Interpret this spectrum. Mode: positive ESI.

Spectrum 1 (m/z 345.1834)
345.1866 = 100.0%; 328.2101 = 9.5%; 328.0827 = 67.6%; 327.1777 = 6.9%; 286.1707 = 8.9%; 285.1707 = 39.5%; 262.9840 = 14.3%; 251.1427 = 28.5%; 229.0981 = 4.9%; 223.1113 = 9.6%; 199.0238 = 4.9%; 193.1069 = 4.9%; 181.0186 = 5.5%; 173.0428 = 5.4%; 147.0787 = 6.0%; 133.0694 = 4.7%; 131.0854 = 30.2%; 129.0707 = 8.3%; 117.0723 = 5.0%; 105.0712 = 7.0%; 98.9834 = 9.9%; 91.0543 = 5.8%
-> Low-mass fragments fit 131.0854 C10H11+, 129.0707 C10H9+, 91.0543 C7H7+. No confident formula. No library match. Retention 63 s.

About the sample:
Sample origin: Homo sapiens
Strain: GSC 8-11
Genotype: ACADM knockdown (shACADM4)
Material: cultured cells
Study: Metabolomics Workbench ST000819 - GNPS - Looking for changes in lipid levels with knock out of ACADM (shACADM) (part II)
Tags: Metabolomics Workbench, ST000819, MS analysis
